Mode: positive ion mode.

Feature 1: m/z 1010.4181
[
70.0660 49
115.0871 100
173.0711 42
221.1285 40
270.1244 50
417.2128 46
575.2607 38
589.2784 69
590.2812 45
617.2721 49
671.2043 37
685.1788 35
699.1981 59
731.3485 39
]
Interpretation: Low-mass fragments fit 115.0871 C5H11N2O+, 70.0660 C4H8N+. Often a marker: 70.0660 (proline immonium); isomers are possible. Formula: undetermined. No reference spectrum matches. It comes off at 882 s.

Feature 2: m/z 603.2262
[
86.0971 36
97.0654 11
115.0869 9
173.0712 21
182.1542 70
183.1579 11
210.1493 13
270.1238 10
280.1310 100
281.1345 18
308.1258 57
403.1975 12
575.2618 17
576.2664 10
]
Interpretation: Low-mass fragments fit 115.0869 C5H11N2O+, 97.0654 C6H9O+, 86.0971 C5H12N+. Often a marker: 86.0971 (leucine or isoleucine immonium); isomers are possible. Formula: undetermined. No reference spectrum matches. It comes off at 889 s.

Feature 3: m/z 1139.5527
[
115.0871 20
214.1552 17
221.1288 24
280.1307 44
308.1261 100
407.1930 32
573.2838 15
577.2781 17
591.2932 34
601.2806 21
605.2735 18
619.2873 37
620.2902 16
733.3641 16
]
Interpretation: Low-mass fragments fit 115.0871 C5H11N2O+. Formula: undetermined. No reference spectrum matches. It comes off at 890 s.

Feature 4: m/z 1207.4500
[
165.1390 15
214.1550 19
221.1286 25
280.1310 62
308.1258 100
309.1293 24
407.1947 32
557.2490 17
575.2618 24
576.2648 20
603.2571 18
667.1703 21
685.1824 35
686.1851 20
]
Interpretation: Low-mass fragments fit 165.1390 C10H17N2+. Formula: undetermined. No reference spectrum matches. It comes off at 890 s.

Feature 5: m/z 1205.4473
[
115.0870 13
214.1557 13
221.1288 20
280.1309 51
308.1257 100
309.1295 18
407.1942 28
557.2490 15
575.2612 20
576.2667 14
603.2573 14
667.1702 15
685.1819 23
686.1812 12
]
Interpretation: Low-mass fragments fit 115.0870 C5H11N2O+. Formula: undetermined. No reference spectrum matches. It comes off at 896 s.

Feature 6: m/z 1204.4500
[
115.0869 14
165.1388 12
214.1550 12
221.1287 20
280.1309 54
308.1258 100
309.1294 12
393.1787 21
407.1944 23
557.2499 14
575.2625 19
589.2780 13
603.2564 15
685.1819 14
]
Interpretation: Low-mass fragments fit 165.1388 C10H17N2+, 115.0869 C5H11N2O+. Formula: undetermined. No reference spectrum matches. It comes off at 899 s.

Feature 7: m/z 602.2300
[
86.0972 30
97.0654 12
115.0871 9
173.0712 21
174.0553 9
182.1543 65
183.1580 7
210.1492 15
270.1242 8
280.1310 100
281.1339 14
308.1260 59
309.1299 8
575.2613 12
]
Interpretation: Low-mass fragments fit 115.0871 C5H11N2O+, 97.0654 C6H9O+, 86.0972 C5H12N+. Often a marker: 86.0972 (leucine or isoleucine immonium); isomers are possible. Formula candidates: C24H36N5O13+ 0.14. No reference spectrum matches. It comes off at 899 s.

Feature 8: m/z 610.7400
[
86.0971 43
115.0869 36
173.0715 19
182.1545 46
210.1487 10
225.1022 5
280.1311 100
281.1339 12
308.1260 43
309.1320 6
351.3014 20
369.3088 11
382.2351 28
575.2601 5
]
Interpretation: Low-mass fragments fit 115.0869 C5H11N2O+, 86.0971 C5H12N+. Often a marker: 86.0971 (leucine or isoleucine immonium); isomers are possible. Formula: undetermined. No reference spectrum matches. It comes off at 906 s.

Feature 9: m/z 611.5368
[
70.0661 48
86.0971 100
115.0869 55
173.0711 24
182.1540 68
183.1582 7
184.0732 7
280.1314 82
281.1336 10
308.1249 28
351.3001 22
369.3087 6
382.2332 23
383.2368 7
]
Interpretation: Low-mass fragments fit 115.0869 C5H11N2O+, 86.0971 C5H12N+, 70.0661 C4H8N+. Often a marker: 70.0661 (proline immonium); isomers are possible. Formula candidates: C36H71N2O5+ 0.18. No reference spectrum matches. It comes off at 906 s.

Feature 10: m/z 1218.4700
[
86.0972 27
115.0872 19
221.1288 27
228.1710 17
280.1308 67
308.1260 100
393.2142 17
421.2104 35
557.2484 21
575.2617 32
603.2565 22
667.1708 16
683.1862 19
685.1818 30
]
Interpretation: Low-mass fragments fit 115.0872 C5H11N2O+, 86.0972 C5H12N+. Often a marker: 86.0972 (leucine or isoleucine immonium); isomers are possible. Formula: undetermined. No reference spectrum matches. It comes off at 912 s.

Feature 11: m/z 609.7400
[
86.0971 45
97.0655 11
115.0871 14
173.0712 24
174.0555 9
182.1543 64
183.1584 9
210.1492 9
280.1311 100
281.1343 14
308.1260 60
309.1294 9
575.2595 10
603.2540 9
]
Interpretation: Low-mass fragments fit 115.0871 C5H11N2O+, 97.0655 C6H9O+, 86.0971 C5H12N+. Often a marker: 86.0971 (leucine or isoleucine immonium); isomers are possible. Formula: undetermined. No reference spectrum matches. It comes off at 918 s.

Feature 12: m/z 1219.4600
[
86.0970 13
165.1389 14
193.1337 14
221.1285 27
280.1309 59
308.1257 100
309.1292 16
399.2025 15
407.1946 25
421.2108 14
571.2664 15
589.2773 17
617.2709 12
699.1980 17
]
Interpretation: Low-mass fragments fit 165.1389 C10H17N2+, 86.0970 C5H12N+. Formula: undetermined. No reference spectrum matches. It comes off at 920 s.

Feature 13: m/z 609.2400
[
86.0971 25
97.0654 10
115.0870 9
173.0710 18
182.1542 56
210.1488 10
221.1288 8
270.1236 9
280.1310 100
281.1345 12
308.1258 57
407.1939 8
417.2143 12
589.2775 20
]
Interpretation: Low-mass fragments fit 115.0870 C5H11N2O+, 97.0654 C6H9O+, 86.0971 C5H12N+. Often a marker: 86.0971 (leucine or isoleucine immonium); isomers are possible. Formula: undetermined. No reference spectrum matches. It comes off at 926 s.

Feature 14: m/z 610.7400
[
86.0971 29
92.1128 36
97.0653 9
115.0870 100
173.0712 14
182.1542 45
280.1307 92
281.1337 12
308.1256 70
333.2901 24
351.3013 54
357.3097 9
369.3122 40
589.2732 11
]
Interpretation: Low-mass fragments fit 115.0870 C5H11N2O+, 97.0653 C6H9O+, 86.0971 C5H12N+. Often a marker: 86.0971 (leucine or isoleucine immonium); isomers are possible. Formula: undetermined. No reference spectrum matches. It comes off at 940 s.

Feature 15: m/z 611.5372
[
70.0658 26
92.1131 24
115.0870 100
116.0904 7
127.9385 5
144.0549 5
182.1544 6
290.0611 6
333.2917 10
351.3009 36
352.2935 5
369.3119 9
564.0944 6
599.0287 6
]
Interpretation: C36H71N2O5+; most likely C36H70N2O5 as [M+H]+. No structure assigned. Likely class: Carboxylic acids and derivatives. It comes off at 946 s.
Possible structures for C36H70N2O5 [M+H]+ (probability): CCCCCCCCCCCCCC(CC(=O)NC(CCCN)C(=O)O)OC(=O)CCCCCCCCCCCC(C)C (in silico) 9%; CC(C)CCCCCCCCCCCC(=O)OC(CCCCCCCCCCC(C)C)CC(=O)NC(CCCN)C(=O)O (in silico) 5%; something else 86%
Peak assignments: m/z 369.3119 C21H41N2O3+; m/z 351.3009 C21H39N2O2+; m/z 333.2917 C21H37N2O+; m/z 182.1544 C11H20NO+; m/z 115.0870 C5H11N2O+; m/z 70.0658 C4H8N+

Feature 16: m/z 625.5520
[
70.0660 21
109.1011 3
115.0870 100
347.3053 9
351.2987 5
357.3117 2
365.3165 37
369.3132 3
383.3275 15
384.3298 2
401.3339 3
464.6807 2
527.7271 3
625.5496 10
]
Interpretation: C37H73N2O5+; most likely C37H72N2O5 as [M+H]+. No structure assigned. Likely class: Carboxylic acids and derivatives. It comes off at 960 s.
Possible structures for C37H72N2O5 [M+H]+ (probability): Ornithine-containing lipid, CC(C)CCCCCCCCCCCC(=O)OC(CCCCCCCCCCCC(C)C)CC(=O)NC(CCCN)C(=O)O 19%; CCCCCCCCCCCCCCC(CC(=O)NC(CCCN)C(=O)O)OC(=O)CCCCCCCCCCCC(C)C (in silico) 5%; something else 76%
Peak assignments: m/z 625.5496 precursor; m/z 383.3275 C22H43N2O3+; m/z 365.3165 C22H41N2O2+; m/z 115.0870 C5H11N2O+; m/z 70.0660 C4H8N+

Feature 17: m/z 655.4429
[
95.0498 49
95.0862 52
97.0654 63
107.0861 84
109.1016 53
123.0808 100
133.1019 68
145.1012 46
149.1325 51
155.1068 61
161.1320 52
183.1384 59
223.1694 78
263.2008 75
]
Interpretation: Low-mass fragments fit 149.1325 C11H17+, 145.1012 C11H13+, 133.1019 C10H13+, 123.0808 C8H11O+, 109.1016 C8H13+, 107.0861 C8H11+, 97.0654 C6H9O+, 95.0862 C7H11+, 95.0498 C6H7O+. Formula candidates: C36H63O10+ 0.38; C35H64N2O7P+ 0.11. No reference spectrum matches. It comes off at 963 s.

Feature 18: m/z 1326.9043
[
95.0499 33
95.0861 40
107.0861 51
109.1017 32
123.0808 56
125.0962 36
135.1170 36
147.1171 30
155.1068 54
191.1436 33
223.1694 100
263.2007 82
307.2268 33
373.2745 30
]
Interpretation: Low-mass fragments fit 147.1171 C11H15+, 135.1170 C10H15+, 123.0808 C8H11O+, 109.1017 C8H13+, 107.0861 C8H11+, 95.0861 C7H11+, 95.0499 C6H7O+. Formula: undetermined. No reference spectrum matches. It comes off at 975 s.

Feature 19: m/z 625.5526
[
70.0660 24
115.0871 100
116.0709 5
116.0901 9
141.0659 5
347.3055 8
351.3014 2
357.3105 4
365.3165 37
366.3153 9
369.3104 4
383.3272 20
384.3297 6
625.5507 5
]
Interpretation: C37H73N2O5+; most likely C37H72N2O5 as [M+H]+. No structure assigned. Likely class: Carboxylic acids and derivatives. It comes off at 1054 s.
Possible structures for C37H72N2O5 [M+H]+ (probability): Ornithine-containing lipid, CC(C)CCCCCCCCCCCC(=O)OC(CCCCCCCCCCCC(C)C)CC(=O)NC(CCCN)C(=O)O 19%; CCCCCCCCCCCCCCC(CC(=O)NC(CCCN)C(=O)O)OC(=O)CCCCCCCCCCCC(C)C (in silico) 5%; something else 76%
Peak assignments: m/z 625.5507 precursor; m/z 383.3272 C22H43N2O3+; m/z 365.3165 C22H41N2O2+; m/z 141.0659 C6H9N2O2+; m/z 116.0709 C5H10NO2+; m/z 115.0871 C5H11N2O+; m/z 70.0660 C4H8N+

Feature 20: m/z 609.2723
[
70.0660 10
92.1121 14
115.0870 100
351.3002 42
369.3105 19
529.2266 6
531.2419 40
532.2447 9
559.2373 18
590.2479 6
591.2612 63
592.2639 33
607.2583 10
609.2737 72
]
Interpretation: Low-mass fragments fit 115.0870 C5H11N2O+, 70.0660 C4H8N+. Formula: undetermined. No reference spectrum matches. It comes off at 1054 s.

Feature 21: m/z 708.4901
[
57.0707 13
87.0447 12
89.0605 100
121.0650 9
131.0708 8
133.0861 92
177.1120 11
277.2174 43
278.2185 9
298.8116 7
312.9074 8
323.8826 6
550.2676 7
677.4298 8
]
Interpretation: Likely Octoxynol-11, CC(C)(C)CC(C)(C)c1ccc(OCCOCCOCCOCCOCCOCCOCCOCCOCCOCCOCCO)cc1 (C36H66O12, [M+NH4]+). Likely class: Benzene and substituted derivatives. It comes off at 1078 s.
Possible structures for C36H66O12 [M+NH4]+ (probability): Octoxynol-11, CC(C)(C)CC(C)(C)c1ccc(OCCOCCOCCOCCOCCOCCOCCOCCOCCOCCOCCO)cc1 73%; CCCCCCCCc1ccc(OCCOCCOCCOCCOCCOCCOCCOCCOCCOCCOCCO)cc1 3%; something else 24%
Peak assignments: m/z 277.2174 C18H29O2+; m/z 177.1120 C8H17O4+; m/z 133.0861 C6H13O3+; m/z 131.0708 C6H11O3+; m/z 121.0650 C8H9O+; m/z 89.0605 C4H9O2+; m/z 87.0447 C4H7O2+; m/z 57.0707 C4H9+

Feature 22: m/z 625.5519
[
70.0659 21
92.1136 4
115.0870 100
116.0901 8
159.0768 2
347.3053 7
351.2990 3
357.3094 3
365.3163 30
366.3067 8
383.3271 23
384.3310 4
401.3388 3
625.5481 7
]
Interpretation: C37H73N2O5+; most likely C37H72N2O5 as [M+H]+. No structure assigned. Likely class: Carboxylic acids and derivatives. It comes off at 1086 s.
Possible structures for C37H72N2O5 [M+H]+ (probability): Ornithine-containing lipid, CC(C)CCCCCCCCCCCC(=O)OC(CCCCCCCCCCCC(C)C)CC(=O)NC(CCCN)C(=O)O 19%; CCCCCCCCCCCCCCC(CC(=O)NC(CCCN)C(=O)O)OC(=O)CCCCCCCCCCCC(C)C (in silico) 5%; something else 76%
Peak assignments: m/z 625.5481 precursor; m/z 383.3271 C22H43N2O3+; m/z 365.3163 C22H41N2O2+; m/z 115.0870 C5H11N2O+; m/z 70.0659 C4H8N+

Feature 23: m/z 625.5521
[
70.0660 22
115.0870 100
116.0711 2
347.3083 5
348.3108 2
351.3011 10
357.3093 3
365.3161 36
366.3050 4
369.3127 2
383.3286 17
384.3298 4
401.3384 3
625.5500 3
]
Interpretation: C37H73N2O5+; most likely C37H72N2O5 as [M+H]+. No structure assigned. Likely class: Carboxylic acids and derivatives. It comes off at 1109 s.
Possible structures for C37H72N2O5 [M+H]+ (probability): Ornithine-containing lipid, CC(C)CCCCCCCCCCCC(=O)OC(CCCCCCCCCCCC(C)C)CC(=O)NC(CCCN)C(=O)O 19%; CCCCCCCCCCCCCCC(CC(=O)NC(CCCN)C(=O)O)OC(=O)CCCCCCCCCCCC(C)C (in silico) 5%; something else 76%
Peak assignments: m/z 625.5500 precursor; m/z 383.3286 C22H43N2O3+; m/z 365.3161 C22H41N2O2+; m/z 351.3011 C21H39N2O2+; m/z 115.0870 C5H11N2O+; m/z 70.0660 C4H8N+

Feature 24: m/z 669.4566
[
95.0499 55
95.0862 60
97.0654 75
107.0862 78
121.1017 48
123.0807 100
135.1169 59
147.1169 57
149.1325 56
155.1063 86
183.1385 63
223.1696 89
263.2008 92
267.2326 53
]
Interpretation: [M+H]+ of C37H64O10; a weak lead is MONENSIN SODIUM (monensin A is shown), CCC1(O)OC(C2CC(C)C(C3(CC)CCC(C4(C)CCC5(CC(O)C(C)C(C(C)C(OC)C(C)C(=O)O)O5)O4)O3)O2)C(C)CC1C or something close to it. It comes off at 1126 s.
Possible structures for C37H64O10 [M+H]+ (probability): MONENSIN SODIUM (monensin A is shown), CCC1(O)OC(C2CC(C)C(C3(CC)CCC(C4(C)CCC5(CC(O)C(C)C(C(C)C(OC)C(C)C(=O)O)O5)O4)O3)O2)C(C)CC1C 12%; CCC1(C2OC(C3OC(O)(CO)C(C)CC3C)CC2C)CCC(C2(C)CCC3(CC(O)C(C)C(C(C)C(OC)C(C)C(C)=O)O3)O2)O1 8%; CCC1(C2OC(C3OC(C)(CO)C(C)CC3C)CC2C)CCC(C2(C)CCC3(CC(O)C(C)C(C(C)C(OC)C(C)C(=O)O)O3)O2)O1 4%; something else 76%
Peak assignments: m/z 267.2326 C17H31O2+; m/z 263.2008 C17H27O2+; m/z 223.1696 C14H23O2+; m/z 183.1385 C11H19O2+; m/z 155.1063 C9H15O2+; m/z 149.1325 C11H17+; m/z 147.1169 C11H15+; m/z 135.1169 C10H15+; m/z 123.0807 C8H11O+; m/z 121.1017 C9H13+; m/z 107.0862 C8H11+; m/z 97.0654 C6H9O+; m/z 95.0862 C7H11+; m/z 95.0499 C6H7O+

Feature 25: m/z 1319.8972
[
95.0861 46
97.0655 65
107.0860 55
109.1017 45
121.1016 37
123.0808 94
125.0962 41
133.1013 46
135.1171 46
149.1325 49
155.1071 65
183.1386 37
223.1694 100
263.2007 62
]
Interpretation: Low-mass fragments fit 155.1071 C9H15O2+, 149.1325 C11H17+, 135.1171 C10H15+, 133.1013 C10H13+, 123.0808 C8H11O+, 121.1016 C9H13+, 109.1017 C8H13+, 107.0860 C8H11+, 97.0655 C6H9O+, 95.0861 C7H11+. Formula: undetermined. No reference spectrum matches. It comes off at 1129 s.

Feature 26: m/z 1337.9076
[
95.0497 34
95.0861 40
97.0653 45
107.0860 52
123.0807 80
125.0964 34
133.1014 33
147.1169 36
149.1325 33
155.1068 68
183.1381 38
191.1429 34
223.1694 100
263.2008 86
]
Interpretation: Tentative composition C74H129O20+. Another ion of the same compound would help confirm this. It comes off at 1139 s.
Peak assignments: m/z 263.2008 C17H27O2+; m/z 223.1694 C14H23O2+; m/z 191.1429 C13H19O+; m/z 183.1381 C11H19O2+; m/z 155.1068 C9H15O2+; m/z 149.1325 C11H17+; m/z 147.1169 C11H15+; m/z 133.1014 C10H13+; m/z 125.0964 C8H13O+; m/z 123.0807 C8H11O+; m/z 107.0860 C8H11+; m/z 97.0653 C6H9O+; m/z 95.0861 C7H11+; m/z 95.0497 C6H7O+

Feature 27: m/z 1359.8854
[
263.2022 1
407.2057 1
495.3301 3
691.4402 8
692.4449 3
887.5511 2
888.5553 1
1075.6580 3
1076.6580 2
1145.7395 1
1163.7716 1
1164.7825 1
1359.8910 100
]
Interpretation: Tentative composition C74H128NaO20+. It comes off at 1141 s.

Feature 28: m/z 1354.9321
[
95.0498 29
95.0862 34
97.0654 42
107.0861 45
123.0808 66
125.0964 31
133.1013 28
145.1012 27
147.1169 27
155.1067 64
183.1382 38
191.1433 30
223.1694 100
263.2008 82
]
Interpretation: [M+NH4]+ of C74H128O20; a weak lead is COC1CC(C)OC(CCC(C)C(O)C(C)C2OC(=O)C(C)=CCC(O)CC3C=CCC(CC(OC)C(C)C(O)CC(O)C(C)C(C(C)C(O)C(C)CCC4CC(OC)CC(C)O4)OC(=O)C(C)=CCC(O)CC4C=CCC(CC(CO)C(C)C(O)CC(O)C2C)O4)O3)C1 or something close to it. It comes off at 1151 s.
Possible structures for C74H128O20 [M+NH4]+ (probability): Misakinolide A, COC1CC(C)OC(CCC(C)C(O)C(C)C2OC(=O)C(C)=CCC(O)CC3C=CCC(CC(OC)C(C)C(O)CC(O)C(C)C(C(C)C(O)C(C)CCC4CC(OC)CC(C)O4)OC(=O)C(C)=CCC(O)CC4C=CCC(CC(OC)C(C)C(O)CC(O)C2C)O4)O3)C1 30%; COC1CC(C)OC(CCC(C)C(O)C(C)C2OC(=O)C(C)=CCC(O)CC3C=CCC(CC(OC)C(C)C(O)CC(O)C(C)C(O)C(C)C(C(C)CCC4CC(OC)CC(C)O4)OC(=O)C(C)=CCC(O)CC4C=CCC(CC(OC)C(C)C(O)CC(O)C2C)O4)O3)C1 11%; COC1CC(C)OC(CCC(C)C(O)C(C)C2OC(=O)C(C)=CCC(O)CC3C=CCC(CC(OC)C(C)C(O)CC(O)C(C)C(C(C)C(O)C(C)CCC4CC(OC)CC(C)O4)OC(=O)C(C)=CCC(O)CC4C=CCC(CC(CO)C(C)C(O)CC(O)C2C)O4)O3)C1 6%; something else 53%
Peak assignments: m/z 263.2008 C17H27O2+; m/z 223.1694 C14H23O2+; m/z 191.1433 C13H19O+; m/z 183.1382 C11H19O2+; m/z 155.1067 C9H15O2+; m/z 147.1169 C11H15+; m/z 145.1012 C11H13+; m/z 133.1013 C10H13+; m/z 125.0964 C8H13O+; m/z 123.0808 C8H11O+; m/z 107.0861 C8H11+; m/z 97.0654 C6H9O+; m/z 95.0862 C7H11+; m/z 95.0498 C6H7O+

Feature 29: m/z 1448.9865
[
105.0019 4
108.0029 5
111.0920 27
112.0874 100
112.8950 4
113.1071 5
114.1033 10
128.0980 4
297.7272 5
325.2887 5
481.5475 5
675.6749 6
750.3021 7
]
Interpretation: Low-mass fragments fit 114.1033 C5H12N3+, 112.0874 C5H10N3+, 111.0920 C6H11N2+. Formula: undetermined. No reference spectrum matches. It comes off at 1153 s.

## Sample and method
Source: Theonella swinhoei
Instrument: Q Exactive
Preparation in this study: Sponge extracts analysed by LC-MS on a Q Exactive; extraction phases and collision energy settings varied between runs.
Study design: Extracts of Theonella swinhoei (white chemotype) sponges from Israel and Japan were analysed by LC-MS to study production of theonellamide peptides. Runs cover whole sponge, separated cell fractions and different extraction or acquisition settings.
Data set: Theonella swinhoei (white chemotype)
